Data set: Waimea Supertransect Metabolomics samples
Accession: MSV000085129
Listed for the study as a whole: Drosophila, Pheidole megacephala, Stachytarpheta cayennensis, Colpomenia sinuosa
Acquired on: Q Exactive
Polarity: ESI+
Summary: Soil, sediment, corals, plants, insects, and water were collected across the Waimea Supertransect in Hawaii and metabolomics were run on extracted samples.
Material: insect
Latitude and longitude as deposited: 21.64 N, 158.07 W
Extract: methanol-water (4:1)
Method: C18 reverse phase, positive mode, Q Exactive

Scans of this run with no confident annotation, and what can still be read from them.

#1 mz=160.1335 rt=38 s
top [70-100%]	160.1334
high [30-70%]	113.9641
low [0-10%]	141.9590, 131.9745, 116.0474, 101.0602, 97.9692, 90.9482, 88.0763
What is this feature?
Best ion formula, uncertain: C8H18NO2+.

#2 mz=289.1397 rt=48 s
top [70-100%]	289.1395 [precursor]
mid [10-30%]	245.1136 [C10H17N2O5+ (C2H4O lost)], 237.9094
low [0-10%]	265.9034, 230.1265, 220.9054, 219.8986, 186.1016, 172.0845, 169.0973 [C8H13N2O2+ (C4H8O4 lost)], 151.0865 [C8H11N2O+ (C4H10O5 lost)], 133.0764 [C8H9N2+ (C4H12O6 lost)], 90.9771, 84.9603
Annotation?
C12H21N2O6+; most likely C12H20N2O6 as [M+H]+. No structure assigned.
Chance of each structure for C12H20N2O6 [M+H]+: COC1=C(NC(C(=O)O)C(C)O)CC(O)(CO)CC1=N 48%; CN=C1CC(O)(CO)CC(NC(CO)C(=O)O)=C1OC 4%; CN=C1CC(O)(CO)CC(NC(C(=O)O)C(C)O)=C1O (in silico) 3%; something else 45%

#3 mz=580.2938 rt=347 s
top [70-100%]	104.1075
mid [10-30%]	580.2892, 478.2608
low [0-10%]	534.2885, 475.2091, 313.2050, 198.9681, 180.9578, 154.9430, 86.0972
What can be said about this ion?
Formula: undetermined. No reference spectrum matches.

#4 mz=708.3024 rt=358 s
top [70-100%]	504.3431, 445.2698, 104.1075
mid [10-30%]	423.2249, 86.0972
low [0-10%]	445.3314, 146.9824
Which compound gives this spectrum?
Formula: undetermined. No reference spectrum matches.

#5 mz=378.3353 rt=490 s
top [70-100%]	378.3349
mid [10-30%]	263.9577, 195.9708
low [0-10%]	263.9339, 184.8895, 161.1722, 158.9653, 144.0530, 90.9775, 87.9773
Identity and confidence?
Ion formula C22H45NNaO2+; adduct and structure open. This ion alone may not settle the call.

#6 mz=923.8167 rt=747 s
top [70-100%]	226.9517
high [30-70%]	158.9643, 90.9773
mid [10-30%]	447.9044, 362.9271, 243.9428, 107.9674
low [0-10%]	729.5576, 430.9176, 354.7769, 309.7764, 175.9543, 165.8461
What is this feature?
Likely salt cluster ion: C13H16NO24Na12K2+.
